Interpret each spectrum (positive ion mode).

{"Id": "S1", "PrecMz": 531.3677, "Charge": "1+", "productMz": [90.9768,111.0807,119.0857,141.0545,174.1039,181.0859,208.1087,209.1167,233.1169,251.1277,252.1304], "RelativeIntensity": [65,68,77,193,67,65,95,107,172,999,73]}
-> Ion formula probably C32H51O6+. Confidence 0.63. Eluted at 18.3 min.

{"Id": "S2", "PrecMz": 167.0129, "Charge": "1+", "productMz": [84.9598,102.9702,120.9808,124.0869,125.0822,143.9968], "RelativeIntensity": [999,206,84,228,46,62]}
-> Likely inorganic or metal-containing ion. Confidence 0.80. Eluted at 18.0 min.

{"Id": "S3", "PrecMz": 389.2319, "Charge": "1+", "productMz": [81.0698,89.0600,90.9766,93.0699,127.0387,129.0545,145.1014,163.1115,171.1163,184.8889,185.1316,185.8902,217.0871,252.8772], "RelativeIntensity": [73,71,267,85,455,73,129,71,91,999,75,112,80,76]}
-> Ion formula probably C23H33O5+. This scan alone may not settle the call. Some main peaks are unassigned, so the spectrum may be mixed. Eluted at 18.0 min.

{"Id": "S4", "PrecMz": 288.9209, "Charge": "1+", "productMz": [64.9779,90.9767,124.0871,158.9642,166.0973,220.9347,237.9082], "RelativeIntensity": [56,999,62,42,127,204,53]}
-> Likely inorganic or metal-containing ion. Confidence 0.80. Eluted at 17.9 min.

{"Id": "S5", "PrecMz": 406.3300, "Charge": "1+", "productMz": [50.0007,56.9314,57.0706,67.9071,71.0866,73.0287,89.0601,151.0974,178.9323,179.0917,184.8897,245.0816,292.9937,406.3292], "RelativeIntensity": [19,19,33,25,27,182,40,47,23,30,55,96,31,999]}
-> Low-mass fragments fit 89.0601 C4H9O2+, 73.0287 C3H5O2+, 57.0706 C4H9+. Commonly read as 89.0601 (polyethylene glycol unit), though other structures fit. No formula scored well. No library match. Eluted at 18.3 min.

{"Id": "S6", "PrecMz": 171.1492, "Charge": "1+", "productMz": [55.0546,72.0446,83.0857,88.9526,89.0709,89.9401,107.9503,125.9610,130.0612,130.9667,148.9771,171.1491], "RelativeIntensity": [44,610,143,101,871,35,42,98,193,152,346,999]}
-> Likely 3-Cyclohexyl-1,1-dimethylurea, CN(C)C(=O)NC1CCCCC1 (C9H18N2O, [M+H]+). Confidence 0.75. Eluted at 18.4 min.
Candidates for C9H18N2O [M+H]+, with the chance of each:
- 3-Cyclohexyl-1,1-dimethylurea, CN(C)C(=O)NC1CCCCC1 (75%)
- not listed (25%)

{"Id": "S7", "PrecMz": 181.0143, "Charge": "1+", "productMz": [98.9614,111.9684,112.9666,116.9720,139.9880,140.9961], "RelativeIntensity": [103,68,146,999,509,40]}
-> Likely inorganic or metal-containing ion. Confidence 0.80. Eluted at 18.1 min.

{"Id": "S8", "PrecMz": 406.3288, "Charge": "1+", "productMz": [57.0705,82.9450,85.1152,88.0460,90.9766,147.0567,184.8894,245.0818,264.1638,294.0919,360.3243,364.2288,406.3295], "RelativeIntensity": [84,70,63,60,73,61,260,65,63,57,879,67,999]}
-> Precursor loses CH2O2 to 360.3243. Low-mass fragments fit 57.0705 C4H9+. No formula scored well. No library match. Eluted at 17.9 min.

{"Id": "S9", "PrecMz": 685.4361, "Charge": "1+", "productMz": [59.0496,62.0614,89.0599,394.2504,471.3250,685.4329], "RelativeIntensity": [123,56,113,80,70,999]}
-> The ion is C42H63NaO4P+. Another ion of the same compound would help confirm this. Eluted at 18.3 min.

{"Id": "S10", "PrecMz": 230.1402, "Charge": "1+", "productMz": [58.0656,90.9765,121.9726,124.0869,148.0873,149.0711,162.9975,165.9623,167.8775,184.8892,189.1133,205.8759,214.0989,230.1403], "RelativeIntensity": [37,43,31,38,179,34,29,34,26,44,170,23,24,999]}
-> The ion is C12H16N5+. This scan alone may not settle the call. Confidence 0.98. Eluted at 18.1 min.

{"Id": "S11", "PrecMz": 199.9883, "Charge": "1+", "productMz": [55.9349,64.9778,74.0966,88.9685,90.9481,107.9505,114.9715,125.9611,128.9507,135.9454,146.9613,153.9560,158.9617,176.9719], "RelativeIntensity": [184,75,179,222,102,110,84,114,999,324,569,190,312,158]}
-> Likely inorganic or metal-containing ion. Confidence 0.80. Eluted at 18.0 min.

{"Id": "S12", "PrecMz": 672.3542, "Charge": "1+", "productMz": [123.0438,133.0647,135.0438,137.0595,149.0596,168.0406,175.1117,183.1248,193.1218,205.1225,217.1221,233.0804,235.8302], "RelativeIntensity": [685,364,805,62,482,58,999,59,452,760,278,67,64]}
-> Formula candidates: C40H50NO8+ 0.22. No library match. Eluted at 17.9 min.

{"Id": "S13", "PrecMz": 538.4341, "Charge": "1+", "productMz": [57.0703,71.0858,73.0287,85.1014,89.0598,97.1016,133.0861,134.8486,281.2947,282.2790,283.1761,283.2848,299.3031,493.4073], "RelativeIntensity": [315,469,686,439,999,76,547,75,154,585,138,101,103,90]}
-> Ion formula probably C28H60NO8+. Confidence 0.82. Eluted at 18.2 min.

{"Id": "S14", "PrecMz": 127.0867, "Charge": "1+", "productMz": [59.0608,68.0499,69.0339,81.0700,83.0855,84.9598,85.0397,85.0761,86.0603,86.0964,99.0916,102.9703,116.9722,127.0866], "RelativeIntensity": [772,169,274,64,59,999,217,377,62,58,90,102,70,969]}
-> Precursor loses C2H2O to 85.0761, C3H6 to 85.0397. C6H11N2O+; most likely C6H10N2O as [M+H]+. No structure assigned. Confidence 0.88. Eluted at 18.2 min.
Candidates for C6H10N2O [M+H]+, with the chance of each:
- 2,4-dimethyl-4,5-dihydro-1H-pyrimidin-6-one, CC1=NC(C)CC(=O)N1 (43%)
- 2-methyl-1,4,5,6-tetrahydro-1,3-diazepin-7-one, CC1=NCCCC(=O)N1 (5%)
- CC=CC(=O)NC(C)=N (in silico) (3%)
- not listed (49%)

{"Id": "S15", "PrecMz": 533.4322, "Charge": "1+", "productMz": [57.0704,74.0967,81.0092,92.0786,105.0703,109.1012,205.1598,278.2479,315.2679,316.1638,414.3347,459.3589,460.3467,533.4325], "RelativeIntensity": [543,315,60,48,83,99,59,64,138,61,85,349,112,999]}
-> Ion formula probably C32H57N2O4+. Confidence 0.77. Eluted at 18.0 min.

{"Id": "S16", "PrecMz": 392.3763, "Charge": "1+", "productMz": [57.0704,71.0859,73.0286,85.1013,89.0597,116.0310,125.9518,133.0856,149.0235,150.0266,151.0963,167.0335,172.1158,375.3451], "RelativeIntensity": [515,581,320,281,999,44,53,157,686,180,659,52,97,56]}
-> Low-mass fragments fit 89.0597 C4H9O2+, 85.1013 C6H13+, 73.0286 C3H5O2+, 71.0859 C5H11+, 57.0704 C4H9+. Commonly read as 89.0597 (polyethylene glycol unit), though other structures fit. No formula scored well. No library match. Eluted at 18.0 min.

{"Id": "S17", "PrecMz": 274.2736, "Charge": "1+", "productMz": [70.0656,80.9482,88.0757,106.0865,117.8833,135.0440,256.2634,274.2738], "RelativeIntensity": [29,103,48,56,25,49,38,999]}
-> Precursor loses H2O to 256.2634. The ion is C16H36NO2+. Eluted at 18.0 min.

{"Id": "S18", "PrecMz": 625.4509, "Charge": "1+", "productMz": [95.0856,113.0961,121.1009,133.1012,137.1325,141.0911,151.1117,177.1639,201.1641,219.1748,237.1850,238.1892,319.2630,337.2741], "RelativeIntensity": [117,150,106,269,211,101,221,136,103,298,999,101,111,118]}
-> Low-mass fragments fit 151.1117 C10H15O+, 137.1325 C10H17+, 133.1012 C10H13+, 113.0961 C7H13O+, 95.0856 C7H11+. Formula candidates: C32H65O11+ 0.29. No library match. Eluted at 18.1 min.

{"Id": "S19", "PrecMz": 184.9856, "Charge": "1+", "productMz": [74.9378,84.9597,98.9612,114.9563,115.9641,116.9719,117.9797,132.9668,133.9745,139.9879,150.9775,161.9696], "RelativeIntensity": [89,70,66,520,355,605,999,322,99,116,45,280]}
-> Likely inorganic or metal-containing ion. Confidence 0.80. Eluted at 17.9 min.

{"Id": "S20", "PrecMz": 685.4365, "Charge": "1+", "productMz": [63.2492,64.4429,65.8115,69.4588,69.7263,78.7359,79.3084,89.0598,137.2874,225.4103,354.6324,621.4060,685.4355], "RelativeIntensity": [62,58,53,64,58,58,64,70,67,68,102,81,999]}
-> The ion is C42H63NaO4P+. Another ion of the same compound would help confirm this. Eluted at 17.9 min.

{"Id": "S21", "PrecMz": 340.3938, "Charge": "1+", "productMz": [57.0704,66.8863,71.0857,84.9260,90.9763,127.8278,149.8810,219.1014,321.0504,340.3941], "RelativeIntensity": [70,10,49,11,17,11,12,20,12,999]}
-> Ion formula probably C23H50N+. Class: Organonitrogen compounds. Confidence 0.72. Eluted at 18.3 min.

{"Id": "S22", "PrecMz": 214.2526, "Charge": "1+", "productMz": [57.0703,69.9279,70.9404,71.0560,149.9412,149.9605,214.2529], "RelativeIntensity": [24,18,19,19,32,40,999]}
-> Ion formula probably C14H32N+. Eluted at 18.3 min.

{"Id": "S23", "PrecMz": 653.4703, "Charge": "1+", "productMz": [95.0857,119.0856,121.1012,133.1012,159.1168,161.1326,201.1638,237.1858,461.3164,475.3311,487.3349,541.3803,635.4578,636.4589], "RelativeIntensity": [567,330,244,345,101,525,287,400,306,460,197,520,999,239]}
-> Precursor loses H2O to 635.4578. Low-mass fragments fit 161.1326 C12H17+, 133.1012 C10H13+, 121.1012 C9H13+, 119.0856 C9H11+, 95.0857 C7H11+. No formula scored well. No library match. Eluted at 18.2 min.

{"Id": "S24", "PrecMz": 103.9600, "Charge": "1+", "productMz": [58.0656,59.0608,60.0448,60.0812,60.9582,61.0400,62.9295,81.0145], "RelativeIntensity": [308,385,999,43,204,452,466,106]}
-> No formula scored well. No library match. Eluted at 18.4 min.

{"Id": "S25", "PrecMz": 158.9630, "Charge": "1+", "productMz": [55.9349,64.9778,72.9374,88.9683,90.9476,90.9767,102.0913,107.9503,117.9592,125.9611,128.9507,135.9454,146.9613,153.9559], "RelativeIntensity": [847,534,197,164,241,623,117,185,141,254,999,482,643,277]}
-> Likely inorganic or metal-containing ion. Confidence 0.80. Eluted at 18.0 min.

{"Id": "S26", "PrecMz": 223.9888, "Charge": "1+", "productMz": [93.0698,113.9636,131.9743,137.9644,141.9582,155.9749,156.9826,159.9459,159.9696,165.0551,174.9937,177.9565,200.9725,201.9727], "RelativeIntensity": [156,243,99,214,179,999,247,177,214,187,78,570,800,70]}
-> Likely inorganic or metal-containing ion. Confidence 0.80. Eluted at 18.2 min.

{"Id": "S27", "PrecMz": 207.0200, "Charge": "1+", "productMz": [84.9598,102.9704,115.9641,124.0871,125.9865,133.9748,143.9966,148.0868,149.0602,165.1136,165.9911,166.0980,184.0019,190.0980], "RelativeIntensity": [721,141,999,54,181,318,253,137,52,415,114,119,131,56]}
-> Likely inorganic or metal-containing ion. This scan alone may not settle the call. Confidence 0.78. Eluted at 17.9 min.

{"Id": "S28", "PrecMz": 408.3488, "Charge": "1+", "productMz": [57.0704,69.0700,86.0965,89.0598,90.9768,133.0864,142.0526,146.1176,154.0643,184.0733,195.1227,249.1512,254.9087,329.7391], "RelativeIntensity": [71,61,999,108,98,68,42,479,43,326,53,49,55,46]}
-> Low-mass fragments fit 146.1176 C7H16NO2+, 133.0864 C6H13O3+, 89.0598 C4H9O2+, 86.0965 C5H12N+, 57.0704 C4H9+. No formula scored well. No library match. Eluted at 17.9 min.

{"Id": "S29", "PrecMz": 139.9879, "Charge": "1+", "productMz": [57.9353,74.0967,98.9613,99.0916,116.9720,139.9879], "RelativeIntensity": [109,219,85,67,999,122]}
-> Likely nickel adduct ion: NiC4H6N2+. Confidence 0.60. Eluted at 18.4 min.

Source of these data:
Acquired on: Q-Exactive plus
Run type: standard
Material: NIH standard mixture
Dose: concentration level 1
Method: MS1 resolution 17K, TOP8
Project: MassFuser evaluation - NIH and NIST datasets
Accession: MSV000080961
